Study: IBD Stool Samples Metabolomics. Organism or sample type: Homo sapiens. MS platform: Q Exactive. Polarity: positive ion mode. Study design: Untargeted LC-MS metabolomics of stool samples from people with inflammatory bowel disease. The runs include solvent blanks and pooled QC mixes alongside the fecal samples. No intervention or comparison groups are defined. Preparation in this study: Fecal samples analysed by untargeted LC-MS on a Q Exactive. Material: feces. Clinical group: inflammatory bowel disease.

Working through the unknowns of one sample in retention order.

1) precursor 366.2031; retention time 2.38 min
strong (>30%): 136.0760 [C8H10NO+] 173.1289 [C8H17N2O2+] 207.1131 [C11H15N2O2+]
medium (5-30%): 70.0654 [C4H8N+] 72.0810 [C4H10N+] 84.0809 [C5H10N+] 86.0965 [C5H12N+] 91.8885 120.0811 [C8H10N+] 132.1023 [C6H14NO2+] 137.0793 149.0597 [C9H9O2+] 201.1242 [C9H17N2O3+] 235.1081 [C12H15N2O3+]
Interpretation: Likely formula C18H27N3O5 ([M+H]+, ion C18H28N3O5+). Estimated probability 0.97.
Possible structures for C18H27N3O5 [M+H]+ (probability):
- Ala-Tyr-Leu, CC(C)CC(NC(=O)C(Cc1ccc(O)cc1)NC(=O)C(C)N)C(=O)O, p=5%
- Ala-Tyr-Ile, CCC(C)C(NC(=O)C(Cc1ccc(O)cc1)NC(=O)C(C)N)C(=O)O, p=4%
- Tyr-Ala-Leu, CC(C)CC(NC(=O)C(C)NC(=O)C(N)Cc1ccc(O)cc1)C(=O)O, p=4%
- none of these, p=87%

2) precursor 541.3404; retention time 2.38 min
strong (>30%): 112.1123 [C7H14N+] 191.0707 [C11H11O3+] 541.3400 [precursor]
medium (5-30%): 84.0811 [C5H10N+] 86.0967 [C5H12N+] 98.0965 [C6H12N+] 129.1389 [C7H17N2+] 151.0758 [C9H11O2+] 155.1185 [C8H15N2O+] 192.0740 248.1284 [C14H18NO3+] 319.2014 [C18H27N2O3+] 362.2447 [C20H32N3O3+] 377.2546 [C20H33N4O3+]
Interpretation: Likely formula C30H44N4O5 ([M+H]+, ion C30H45N4O5+). Estimated probability 0.90.

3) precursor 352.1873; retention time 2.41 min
strong (>30%): 159.1129 [C7H15N2O2+]
medium (5-30%): 72.0811 [C4H10N+] 84.0810 [C5H10N+] 86.0966 [C5H12N+] 87.0554 [C3H7N2O+] 114.0915 [C6H12NO+] 120.0811 [C8H10N+] 136.0763 [C8H10NO+] 154.0843 160.1164 166.0867 [C9H12NO2+] 187.1080 [C8H15N2O3+] 193.0976 [C10H13N2O2+] 239.1368
Interpretation: Tentatively Val-Ser-Phe, CC(C)C(N)C(=O)NC(CO)C(=O)NC(Cc1ccccc1)C(=O)O or a related isomer (C17H25N3O5, [M+H]+). Class: Polypeptides. Estimated probability 0.67.
Possible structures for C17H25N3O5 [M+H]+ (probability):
- Val-Ser-Phe, CC(C)C(N)C(=O)NC(CO)C(=O)NC(Cc1ccccc1)C(=O)O, p=67%
- Ser-Val-Phe, CC(C)C(NC(=O)C(N)CO)C(=O)NC(Cc1ccccc1)C(=O)O, p=4%
- none of these, p=29%

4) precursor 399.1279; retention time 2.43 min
strong (>30%): 399.1279 [precursor]
medium (5-30%): 70.0655 [C4H8N+] 71.0859 [C5H11+] 72.0811 [C4H10N+] 84.0809 [C5H10N+] 86.0966 [C5H12N+] 91.8885 101.0598 [C5H9O2+] 111.0444 [C6H7O2+] 116.0708 [C5H10NO2+] 120.0810 [C8H10N+] 129.0551 [C6H9O3+] 229.1553 279.0855
Interpretation: Tentatively Riboflavin, Cc1cc2nc3c(=O)[nH]c(=O)nc-3n(CC(O)C(O)C(O)CO)c2cc1C (C17H20N4O6, [M+Na]+). This ion alone may not settle the call. Estimated probability 0.54.

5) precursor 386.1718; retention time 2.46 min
strong (>30%): 70.0654 [C4H8N+] 72.0811 [C4H10N+] 84.0809 [C5H10N+] 86.0966 [C5H12N+] 129.1025 [C6H13N2O+]
medium (5-30%): 89.0597 91.8883 116.0709 [C5H10NO2+] 120.0811 [C8H10N+] 133.0865 136.0762 [C8H10NO+] 177.1023 [C10H13N2O+] 229.1549 231.1704
Interpretation: Tentative composition C20H24N3O5+. This ion alone may not settle the call. Estimated probability 0.87.

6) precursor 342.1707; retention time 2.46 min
strong (>30%): 58.0656 [C3H8N+] 265.0861 [C17H13O3+ (C3H11NO lost)] 297.1125 [C18H17O4+ (C2H7N lost)] 342.1702 [precursor]
medium (5-30%): 70.0655 [C4H8N+] 84.0809 [C5H10N+] 86.0965 [C5H12N+] 116.0709 [C5H10NO2+] 199.1811 237.0911 [C16H13O2+] 266.0894 282.0889 [C17H14O4+•] 298.1162 299.1273
Interpretation: The ion is C20H24NO4+. Class: Aporphines. Estimated probability 1.00.
Possible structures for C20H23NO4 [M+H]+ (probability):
- Magnoflorine, COc1cc2c3c(c1[O-])-c1c(ccc(OC)c1O)CC3[N+](C)(C)CC2, p=30%
- none of these, p=70%

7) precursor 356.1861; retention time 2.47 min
strong (>30%): 58.0657 [C3H8N+] 72.0811 [C4H10N+] 356.1855 [precursor]
medium (5-30%): 70.0656 [C4H8N+] 84.0810 [C5H10N+] 86.0965 [C5H12N+] 88.0758 [C4H10NO+] 90.9769 91.8896 132.1022 [C6H14NO2+] 151.0586 153.0745 193.8678 285.1120 [C17H17O4+ (C4H9N lost)]
Interpretation: The ion is C21H26NO4+. This scan alone may not settle the call. Estimated probability 0.97.

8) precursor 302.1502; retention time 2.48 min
strong (>30%): 70.0655 [C4H8N+] 86.0966 [C5H12N+] 116.0708 [C5H10NO2+] 159.0918 [C10H11N2+] 170.0605 [C11H8NO+] 239.1704 257.1813 285.1233 [C16H17N2O3+ (NH3 lost)]
medium (5-30%): 84.0810 [C5H10N+] 110.0715 [C5H8N3+] 130.0654 [C9H8N+] 132.0811 [C9H10N+] 248.1759 280.1839
Interpretation: Likely trp-pro, NC(Cc1c[nH]c2ccccc12)C(=O)N1CCCC1C(=O)O or a close isomer (C16H19N3O3, [M+H]+). Class: Carboxylic acids and derivatives. Estimated probability 0.76.
Possible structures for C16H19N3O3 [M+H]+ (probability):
- trp-pro, NC(Cc1c[nH]c2ccccc12)C(=O)N1CCCC1C(=O)O, p=76%
- none of these, p=24%

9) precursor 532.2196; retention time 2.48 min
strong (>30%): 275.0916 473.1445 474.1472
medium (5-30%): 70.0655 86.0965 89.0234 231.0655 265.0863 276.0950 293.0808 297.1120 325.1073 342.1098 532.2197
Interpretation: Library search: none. Formula: undetermined. Low-mass fragments fit 89.0234 C3H5O3+, 86.0965 C5H12N+, 70.0655 C4H8N+.

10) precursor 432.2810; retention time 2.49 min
strong (>30%): 89.0598 [C4H9O2+ (*CCOCCO)] 133.0863 [C6H13O3+ (*CCOCCOCCO)]
medium (5-30%): 86.0966 87.0442 [C4H7O2+] 177.1124 [C8H17O4+ (*CCOCCOCCOCCO)] 415.2542 [C18H39O10+ (NH3 lost)]
weak (<5%): 70.0655 84.0809 90.0632 134.0895 416.2567
Interpretation: Likely Nonaethylene glycol, OCCOCCOCCOCCOCCOCCOCCOCCOCCO (C18H38O10, [M+NH4]+). Class: Organooxygen compounds. Estimated probability 0.87.
Possible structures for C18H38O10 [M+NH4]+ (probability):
- Nonaethylene glycol, OCCOCCOCCOCCOCCOCCOCCOCCOCCO, p=87%
- none of these, p=13%

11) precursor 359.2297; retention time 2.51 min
strong (>30%): 86.0966 [C5H12N+] 200.1400 [C9H18N3O2+]
medium (5-30%): 70.0654 [C4H8N+] 84.0809 [C5H10N+] 120.0810 [C8H10N+] 130.0656 [C9H8N+] 132.1023 [C6H14NO2+] 141.1026 [C7H13N2O+] 155.1182 [C8H15N2O+] 183.1134 [C9H15N2O2+] 201.1239 [C9H17N2O3+] 201.1434 228.1346 [C10H18N3O3+] 229.1184 [C10H17N2O4+]
Interpretation: Tentatively Asn-Leu-Ile, CCC(C)C(NC(=O)C(CC(C)C)NC(=O)C(N)CC(N)=O)C(=O)O or a related isomer (C16H30N4O5, [M+H]+). Estimated probability 0.52.

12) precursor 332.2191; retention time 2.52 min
strong (>30%): 86.0966 [C5H12N+] 173.1289 [C8H17N2O2+]
medium (5-30%): 60.0449 [C2H6NO+] 87.0554 [C3H7N2O+] 132.1023 [C6H14NO2+] 174.1320 201.1240 [C9H17N2O3+]
weak (<5%): 72.0811 84.0810 [C5H10N+] 87.1000 116.0709 [C5H10NO2+] 120.0811 123.0442 128.1073
Interpretation: Tentatively Ser-Ile-Leu, CCC(C)C(NC(=O)C(N)CO)C(=O)NC(CC(C)C)C(=O)O or a related isomer (C15H29N3O5, [M+H]+). Class: Carboxylic acids and derivatives. Estimated probability 0.51.
Possible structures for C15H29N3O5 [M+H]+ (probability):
- Ser-Ile-Ile, CCC(C)C(NC(=O)C(NC(=O)C(N)CO)C(C)CC)C(=O)O, p=16%
- Ser-Ile-Leu, CCC(C)C(NC(=O)C(N)CO)C(=O)NC(CC(C)C)C(=O)O, p=10%
- Ser-Leu-Leu, CC(C)CC(NC(=O)C(CC(C)C)NC(=O)C(N)CO)C(=O)O, p=4%
- Ser-Leu-Ile, CCC(C)C(NC(=O)C(CC(C)C)NC(=O)C(N)CO)C(=O)O, p=4%
- none of these, p=66%

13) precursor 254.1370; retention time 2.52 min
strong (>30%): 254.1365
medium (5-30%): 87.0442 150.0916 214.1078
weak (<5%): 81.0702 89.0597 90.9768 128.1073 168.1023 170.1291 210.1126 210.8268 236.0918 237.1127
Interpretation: Tentative composition C11H21NNaO4+. This ion alone may not settle the call.

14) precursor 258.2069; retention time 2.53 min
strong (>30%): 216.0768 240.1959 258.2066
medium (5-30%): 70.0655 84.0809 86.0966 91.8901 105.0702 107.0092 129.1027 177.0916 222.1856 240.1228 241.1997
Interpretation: Tentative composition C14H28NO3+. This scan alone may not settle the call.

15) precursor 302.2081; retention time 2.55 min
strong (>30%): 86.0966 [C5H12N+] 124.0760 [C7H10NO+] 143.1183 [C7H15N2O+] 161.0599 [C10H9O2+] 180.1023 221.0811
medium (5-30%): 75.0556 [C2H7N2O+] 84.0809 [C5H10N+] 132.1024 [C6H14NO2+] 162.0551 [C9H8NO2+] 165.0551 [C9H9O3+] 171.1130 [C8H15N2O2+] 179.0707 203.0708
Interpretation: Likely formula C14H27N3O4 ([M+H]+, ion C14H28N3O4+). Estimated probability 0.94.
Possible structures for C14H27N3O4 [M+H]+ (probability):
- Gly-Ile-Ile, CCC(C)C(NC(=O)C(NC(=O)CN)C(C)CC)C(=O)O, p=7%
- Gly-Leu-Ile, CCC(C)C(NC(=O)C(CC(C)C)NC(=O)CN)C(=O)O, p=4%
- Gly-Ile-Leu, CCC(C)C(NC(=O)CN)C(=O)NC(CC(C)C)C(=O)O, p=3%
- none of these, p=86%

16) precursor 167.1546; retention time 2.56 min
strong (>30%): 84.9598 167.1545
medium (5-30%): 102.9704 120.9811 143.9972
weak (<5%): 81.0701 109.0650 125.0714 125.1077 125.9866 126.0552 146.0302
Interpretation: Tentative composition C10H19N2+. May be an in-source fragment. Some main peaks are unassigned, so the spectrum may be mixed.

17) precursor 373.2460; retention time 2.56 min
strong (>30%): 86.0966 [C5H12N+] 132.1023 [C6H14NO2+] 215.1393 [C10H19N2O3+]
medium (5-30%): 70.0657 [C4H8N+] 72.0812 [C4H10N+] 84.0448 [C4H6NO+] 84.0811 [C5H10N+] 102.0554 [C4H8NO2+] 120.0814 [C8H10N+] 133.0865 157.1339 [C8H17N2O+] 197.1289 [C10H17N2O2+] 225.1238 [C11H17N2O3+] 242.1503 [C11H20N3O3+]
Interpretation: Tentatively Gln-Leu-Ile, CCC(C)C(NC(=O)C(CC(C)C)NC(=O)C(N)CCC(N)=O)C(=O)O or a related isomer (C17H32N4O5, [M+H]+). Estimated probability 0.51.

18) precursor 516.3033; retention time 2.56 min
strong (>30%): 87.0442 [C4H7O2+] 89.0598 [C4H9O2+] 99.0442 [C5H7O2+] 133.0863 [C6H13O3+]
medium (5-30%): 69.0339 [C4H5O+] 70.0655 83.0493 [C5H7O+] 86.0966 111.0442 [C6H7O2+] 125.0600 [C7H9O2+] 131.0706 [C6H11O3+] 155.0705 [C8H11O3+] 173.0816 [C8H13O4+] 499.2755 [C22H43O12+ (NH3 lost)]
Interpretation: Tentative composition C22H46NO12+. Estimated probability 0.69.
Possible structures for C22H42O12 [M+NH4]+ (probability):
- OCCOCCOCCOCCOC1COC2C(OCCOCCOCCOCCO)COC12, p=28%
- O=C(CCCCC(=O)OCCOCCOCCOCCO)OCCOCCOCCOCCO, p=6%
- OCCOCCOCCOCCOCCOC1COC2C(OCCOCCOCCO)COC12 (in silico), p=3%
- none of these, p=63%

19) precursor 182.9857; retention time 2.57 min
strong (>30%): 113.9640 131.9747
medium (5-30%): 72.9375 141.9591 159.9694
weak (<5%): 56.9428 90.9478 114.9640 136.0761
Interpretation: Likely inorganic or metal-containing ion. Estimated probability 0.80.

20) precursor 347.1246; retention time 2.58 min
strong (>30%): 347.1241 [precursor]
medium (5-30%): 86.0966 [C5H12N+] 138.0555 [C7H8NO2+] 164.0708 [C9H10NO2+] 166.0503 [C8H8NO3+] 182.0816 [C9H12NO3+] 187.1447 226.0864 [C14H12NO2+] 241.0972 [C14H13N2O2+] 268.0971 [C16H14NO3+ (CH5NO3 lost)] 269.0917 [C15H13N2O3+ (C2H6O3 lost)] 287.1021 301.1187 [C16H17N2O4+ (CH2O2 lost)] 319.1282
Interpretation: Tentative composition C17H19N2O6+. Estimated probability 0.55.

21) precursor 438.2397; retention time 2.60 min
strong (>30%): 155.1182 [C8H15N2O+] 438.2392 [precursor]
medium (5-30%): 70.0655 [C4H8N+] 72.0811 [C4H10N+] 84.0810 [C5H10N+] 86.0965 [C5H12N+] 120.0811 [C8H10N+] 133.0652 [C9H9O+] 136.0761 [C8H10NO+] 172.1447 [C8H18N3O+] 251.0707 [C16H11O3+] 293.0809 [C18H13O4+] 421.2127 [C25H29N2O4+ (NH3 lost)] 422.2155
Interpretation: Tentatively Lunarine, O=C1CCC23C=CC(=O)NCCCCNCCCNC(=O)C=Cc4ccc(c2c4)OC3C1 or a related isomer (C25H31N3O4, [M+H]+). Estimated probability 0.66.
Possible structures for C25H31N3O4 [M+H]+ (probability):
- Lunarine, O=C1CCC23C=CC(=O)NCCCCNCCCNC(=O)C=Cc4ccc(c2c4)OC3C1, p=36%
- O=C1CCC23C=CC(=O)NCCCNCCCCNC(=O)C=Cc4ccc(c2c4)OC3C1, p=11%
- none of these, p=53%

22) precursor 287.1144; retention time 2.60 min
strong (>30%): 287.1143 [precursor]
medium (5-30%): 81.0701 [C6H9+] 84.0809 [C5H10N+] 90.9767 160.0758 [C10H10NO+] 172.0872 [C10H10N3+] 173.1079 [C11H13N2+] 243.0878 [C12H11N4O2+ (C2H4O lost)] 244.1083 [C13H14N3O2+ (HNCO lost)] 269.1752
weak (<5%): 72.0812 [C4H10N+] 133.1016 [C10H13+] 197.1183 251.1284
Interpretation: Likely 10-(2-hydroxyethyl)-7,8-dimethylbenzo[g]pteridine-2,4-dione, Cc1cc2nc3c(=O)[nH]c(=O)nc-3n(CCO)c2cc1C (C14H14N4O3, [M+H]+). Estimated probability 0.70.
Possible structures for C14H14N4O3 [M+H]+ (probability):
- 10-(2-hydroxyethyl)-7,8-dimethylbenzo[g]pteridine-2,4-dione, Cc1cc2nc3c(=O)[nH]c(=O)nc-3n(CCO)c2cc1C, p=70%
- none of these, p=30%

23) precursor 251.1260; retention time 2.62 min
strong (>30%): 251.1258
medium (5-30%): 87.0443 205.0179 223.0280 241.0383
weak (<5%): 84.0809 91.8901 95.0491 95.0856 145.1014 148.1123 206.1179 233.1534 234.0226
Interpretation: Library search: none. Formula: undetermined. Low-mass fragments fit 148.1123 C10H14N+, 145.1014 C11H13+, 95.0856 C7H11+, 95.0491 C6H7O+, 87.0443 C4H7O2+, 84.0809 C5H10N+.

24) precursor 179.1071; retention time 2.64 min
strong (>30%): 119.0858 [C9H11+ (C2H4O2 lost)]
medium (5-30%): 91.0543 [C7H7+ (C4H8O2 lost)] 111.9685 120.0892 133.1016 [C10H13+ (CH2O2 lost)] 137.0965 [C9H13O+ (C2H2O lost)] 161.0963 [C11H13O+ (H2O lost)] 179.1070 [precursor]
weak (<5%): 73.0288 105.0700 [C8H9+ (C3H6O2 lost)] 117.0702 [C9H9+ (C2H6O2 lost)] 129.9792 134.1048 143.0859
Interpretation: Likely formula C11H14O2 ([M+H]+, ion C11H15O2+). Estimated probability 0.78.

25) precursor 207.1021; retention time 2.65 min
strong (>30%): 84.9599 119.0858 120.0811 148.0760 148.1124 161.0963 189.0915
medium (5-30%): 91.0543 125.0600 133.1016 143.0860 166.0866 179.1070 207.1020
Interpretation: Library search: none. Formula: undetermined. Mass differences fit H2O to 189.0915, CO to 179.1070, CH2O2 to 161.0963, C2H2O3 to 133.1016. Low-mass fragments fit 143.0860 C11H11+, 133.1016 C10H13+, 125.0600 C7H9O2+, 119.0858 C9H11+, 91.0543 C7H7+.

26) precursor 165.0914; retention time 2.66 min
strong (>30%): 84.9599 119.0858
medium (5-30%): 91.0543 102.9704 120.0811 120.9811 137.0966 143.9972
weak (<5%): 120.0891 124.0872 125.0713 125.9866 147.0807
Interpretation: Tentative composition C10H13O2+. Some main peaks are unassigned, so the spectrum may be mixed.

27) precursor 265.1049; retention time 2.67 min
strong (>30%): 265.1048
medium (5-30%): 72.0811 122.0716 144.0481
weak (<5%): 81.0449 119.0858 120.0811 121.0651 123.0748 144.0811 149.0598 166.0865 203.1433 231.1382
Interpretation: The ion is C12H18NaO5+. This ion alone may not settle the call.

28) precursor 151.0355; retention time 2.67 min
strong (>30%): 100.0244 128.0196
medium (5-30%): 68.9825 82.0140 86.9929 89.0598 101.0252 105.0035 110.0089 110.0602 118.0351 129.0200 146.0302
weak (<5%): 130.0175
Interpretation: Likely magnesium adduct ion: MgC5H7N2O2+. Estimated probability 0.79.

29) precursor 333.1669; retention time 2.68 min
strong (>30%): 259.1195 [C13H15N4O2+ (C2H6N2O lost)] 291.1454 [C14H19N4O3+ (CH2N2 lost)] 302.1250 [C14H16N5O3+ (CH5N lost)] 333.1662 [precursor]
medium (5-30%): 69.0339 [C4H5O+] 72.0811 [C4H10N+] 84.0810 [C5H10N+] 86.0966 [C5H12N+] 89.0598 99.0441 [C5H7O2+] 120.0811 [C8H10N+] 133.0863 292.1488 303.1282
Interpretation: Tentative composition C15H21N6O3+. This scan alone may not settle the call. Estimated probability 0.69.
